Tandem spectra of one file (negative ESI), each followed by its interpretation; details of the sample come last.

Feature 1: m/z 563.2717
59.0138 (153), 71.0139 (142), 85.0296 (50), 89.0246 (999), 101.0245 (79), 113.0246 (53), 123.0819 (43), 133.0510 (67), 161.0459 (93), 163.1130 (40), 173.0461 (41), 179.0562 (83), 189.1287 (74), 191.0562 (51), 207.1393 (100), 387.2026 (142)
Formula candidates: C26H43O13-, score 0.53; C27H39N4O9-, score 0.10. Under C26H43O13-: peaks explained: 387.2026 C19H31O8-, 207.1393 C13H19O2-, 191.0562 C7H11O6-, 189.1287 C13H17O-, 179.0562 C6H11O6-, 173.0461 C7H9O5-, 163.1130 C11H15O-, 161.0459 C6H9O5-, 133.0510 C5H9O4-, 123.0819 C8H11O-, 113.0246 C5H5O3-, 101.0245 C4H5O3-, 89.0246 C3H5O3-, 85.0296 C4H5O2-, 71.0139 C3H3O2-, 59.0138 C2H3O2-. Energy setting: 27.5.

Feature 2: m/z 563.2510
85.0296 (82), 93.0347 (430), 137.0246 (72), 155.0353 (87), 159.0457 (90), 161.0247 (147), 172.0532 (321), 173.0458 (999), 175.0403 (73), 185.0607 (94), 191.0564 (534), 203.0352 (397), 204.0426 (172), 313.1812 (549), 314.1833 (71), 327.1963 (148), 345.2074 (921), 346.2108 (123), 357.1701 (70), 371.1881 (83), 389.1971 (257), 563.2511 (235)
By mass alone: 173.0458 C7H9O5-, 155.0353 C7H7O4-, 93.0347 C6H5O-, 85.0296 C4H5O2-. Formula candidates: C29H39O11-, score 0.32. Energy setting: 27.5.

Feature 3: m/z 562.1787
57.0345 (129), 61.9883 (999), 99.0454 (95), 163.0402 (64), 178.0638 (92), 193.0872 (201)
Formula candidates: C23H32NO15-, score 0.60. Under C23H32NO15-: fragment formulas: 193.0872 C11H13O3-, 163.0402 C9H7O3-, 99.0454 C5H7O2-, 57.0345 C3H5O-. Energy setting: 27.5.

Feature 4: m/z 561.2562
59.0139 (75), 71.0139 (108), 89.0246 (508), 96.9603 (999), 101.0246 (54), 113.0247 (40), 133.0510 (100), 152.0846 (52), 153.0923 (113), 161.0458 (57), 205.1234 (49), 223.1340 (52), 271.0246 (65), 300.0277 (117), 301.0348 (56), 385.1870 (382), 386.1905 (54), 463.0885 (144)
Formula candidates: C27H45O8S2-, score 0.59. Under C27H45O8S2-: fragments: 223.1340 C13H19O3-, 205.1234 C13H17O2-, 153.0923 C9H13O2-, 133.0510 C5H9O4-, 113.0247 C5H5O3-, 101.0246 C4H5O3-, 96.9603 HO4S-, 89.0246 C3H5O3-, 71.0139 C3H3O2-, 59.0139 C2H3O2-. Energy setting: 27.5.

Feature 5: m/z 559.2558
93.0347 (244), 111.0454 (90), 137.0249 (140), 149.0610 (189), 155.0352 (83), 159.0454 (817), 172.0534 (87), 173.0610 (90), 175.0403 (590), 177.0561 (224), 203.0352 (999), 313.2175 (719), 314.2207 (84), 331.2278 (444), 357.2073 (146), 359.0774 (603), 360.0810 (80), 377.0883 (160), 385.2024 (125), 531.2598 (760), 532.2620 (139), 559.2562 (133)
Formula candidates: C30H39O10-, score 0.80; C31H35N4O6-, score 0.15. Under C30H39O10-: assigned ions: 531.2598 C29H39O9-, 385.2024 C23H29O5-, 377.0883 C18H17O9-, 359.0774 C18H15O8-, 357.2073 C22H29O4-, 331.2278 C21H31O3-, 313.2175 C21H29O2-, 203.0352 C11H7O4-, 177.0561 C10H9O3-, 175.0403 C10H7O3-, 173.0610 C11H9O2-, 159.0454 C10H7O2-, 155.0352 C7H7O4-, 149.0610 C9H9O2-, 137.0249 C7H5O3-, 111.0454 C6H7O2-, 93.0347 C6H5O-. Energy setting: 27.5.

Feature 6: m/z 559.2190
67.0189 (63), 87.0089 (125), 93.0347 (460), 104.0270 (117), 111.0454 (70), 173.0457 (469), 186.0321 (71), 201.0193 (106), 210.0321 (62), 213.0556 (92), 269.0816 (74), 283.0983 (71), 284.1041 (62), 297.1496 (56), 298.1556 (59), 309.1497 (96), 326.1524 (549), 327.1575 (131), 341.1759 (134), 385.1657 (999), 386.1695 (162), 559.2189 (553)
By mass alone: 111.0454 C6H7O2-, 93.0347 C6H5O-, 87.0089 C3H3O3-, 67.0189 C4H3O-. Formula candidates: C30H31N4O7-, score 0.13. Energy setting: 27.5.

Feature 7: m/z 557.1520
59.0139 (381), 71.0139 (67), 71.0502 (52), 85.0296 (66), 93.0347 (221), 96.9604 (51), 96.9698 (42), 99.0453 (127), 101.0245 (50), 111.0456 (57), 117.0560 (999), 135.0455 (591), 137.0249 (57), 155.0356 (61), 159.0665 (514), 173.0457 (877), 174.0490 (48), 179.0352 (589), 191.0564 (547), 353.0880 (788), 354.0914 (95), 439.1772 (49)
Formula candidates: C24H29O15-, score 0.57. Top candidate: [M-H]- of C24H30O15. Under C24H29O15-: main product ions: 353.0880 C16H17O9-, 191.0564 C7H11O6-, 179.0352 C9H7O4-, 173.0457 C7H9O5-, 159.0665 C7H11O4-, 155.0356 C7H7O4-, 137.0249 C7H5O3-, 135.0455 C8H7O2-, 117.0560 C5H9O3-, 111.0456 C6H7O2-, 101.0245 C4H5O3-, 99.0453 C5H7O2-, 93.0347 C6H5O-, 85.0296 C4H5O2-, 71.0502 C4H7O-, 71.0139 C3H3O2-, 59.0139 C2H3O2-. Energy setting: 27.5.

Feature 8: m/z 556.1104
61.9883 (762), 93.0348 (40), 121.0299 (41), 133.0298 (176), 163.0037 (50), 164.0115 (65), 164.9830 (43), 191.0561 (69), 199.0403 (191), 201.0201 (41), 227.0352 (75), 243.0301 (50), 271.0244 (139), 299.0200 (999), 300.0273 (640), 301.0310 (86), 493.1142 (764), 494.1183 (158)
Formula candidates: C26H22NO13-, score 0.34. Energy setting: 27.5.

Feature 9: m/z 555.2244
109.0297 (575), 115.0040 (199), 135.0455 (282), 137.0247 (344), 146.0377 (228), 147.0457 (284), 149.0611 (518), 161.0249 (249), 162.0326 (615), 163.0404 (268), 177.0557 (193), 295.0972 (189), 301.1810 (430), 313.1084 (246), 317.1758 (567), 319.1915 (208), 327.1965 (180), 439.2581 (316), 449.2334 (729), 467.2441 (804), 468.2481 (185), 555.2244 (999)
By mass alone: 115.0040 C4H3O4-, 109.0297 C6H5O2-. Formula candidates: C30H35O10-, score 0.33. Energy setting: 27.5.

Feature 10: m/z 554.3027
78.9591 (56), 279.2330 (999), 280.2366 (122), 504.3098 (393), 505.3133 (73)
Probably LPC 18:2, C26H50NO7P, as [M+Cl]-. Energy setting: 27.5.
Peaks: 279.2330: C18H31O2-

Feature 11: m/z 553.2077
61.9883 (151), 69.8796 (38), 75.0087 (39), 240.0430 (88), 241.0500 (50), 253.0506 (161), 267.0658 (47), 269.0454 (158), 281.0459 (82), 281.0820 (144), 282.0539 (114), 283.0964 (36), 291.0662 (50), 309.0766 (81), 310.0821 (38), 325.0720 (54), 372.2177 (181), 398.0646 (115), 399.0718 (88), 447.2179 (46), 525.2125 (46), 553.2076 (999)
Tentative composition C30H33O10-. Energy setting: 27.5.
Peaks: 75.0087: C2H3O3- | 240.0430: C14H8O4-• | 241.0500: C14H9O4- | 253.0506: C15H9O4- | 267.0658: C16H11O4- | 269.0454: C15H9O5- | 281.0459: C16H9O5- | 281.0820: C17H13O4- | 282.0539: C16H10O5-• | 291.0662: C18H11O4- | 309.0766: C18H13O5- | 325.0720: C18H13O6- | 398.0646: C20H14O9-• | 399.0718: C20H15O9- | 447.2179: C28H31O5- | 525.2125: C29H33O9- (CO lost) | 553.2076: C30H33O10- (precursor)

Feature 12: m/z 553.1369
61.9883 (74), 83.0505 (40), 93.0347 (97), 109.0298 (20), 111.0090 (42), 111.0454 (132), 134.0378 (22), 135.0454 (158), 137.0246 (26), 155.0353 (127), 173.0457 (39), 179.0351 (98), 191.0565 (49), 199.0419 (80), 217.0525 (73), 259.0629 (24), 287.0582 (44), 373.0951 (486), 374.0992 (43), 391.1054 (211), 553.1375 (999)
By mass alone: 155.0353 C7H7O4-, 111.0454 C6H7O2-, 111.0090 C5H3O3-, 93.0347 C6H5O-, 83.0505 C5H7O-. Energy setting: 27.5.

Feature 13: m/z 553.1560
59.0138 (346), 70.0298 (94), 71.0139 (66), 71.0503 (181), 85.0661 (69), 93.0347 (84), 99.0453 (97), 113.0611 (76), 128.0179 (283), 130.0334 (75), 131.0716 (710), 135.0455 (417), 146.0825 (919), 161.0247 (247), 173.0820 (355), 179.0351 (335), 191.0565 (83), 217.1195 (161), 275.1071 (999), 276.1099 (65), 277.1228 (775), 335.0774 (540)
Tentative composition C25H29O14-. Energy setting: 27.5.
Peaks: 59.0138: C2H3O2- | 71.0139: C3H3O2- | 71.0503: C4H7O- | 85.0661: C5H9O- | 93.0347: C6H5O- | 99.0453: C5H7O2- | 113.0611: C6H9O2- | 131.0716: C6H11O3- | 135.0455: C8H7O2- | 161.0247: C9H5O3- | 173.0820: C8H13O4- | 179.0351: C9H7O4- | 191.0565: C7H11O6- | 275.1071: C19H15O2- | 277.1228: C19H17O2- | 335.0774: C16H15O8-

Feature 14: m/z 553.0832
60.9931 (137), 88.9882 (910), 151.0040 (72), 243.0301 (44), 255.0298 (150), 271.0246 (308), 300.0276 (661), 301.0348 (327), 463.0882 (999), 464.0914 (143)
Likely formula C23H22O16 ([M-H]-, ion C23H21O16-). Energy setting: 27.5.
Peaks: 60.9931: CHO3- | 88.9882: C2HO4- | 243.0301: C13H7O5- | 300.0276: C15H8O7-• | 301.0348: C15H9O7- | 463.0882: C21H19O12- (C2H2O4 lost)

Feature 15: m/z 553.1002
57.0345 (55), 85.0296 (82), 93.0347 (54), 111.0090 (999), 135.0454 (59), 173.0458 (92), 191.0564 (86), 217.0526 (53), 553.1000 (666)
By mass alone: 173.0458 C7H9O5-, 111.0090 C5H3O3-, 93.0347 C6H5O-, 85.0296 C4H5O2-, 57.0345 C3H5O-. Energy setting: 27.5.

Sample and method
Study organism: Houttuynia cordata
MS platform: Q Exactive
Data set: Reference metabolome of Houttuynia cordata, several tissues, redundant spectra removed
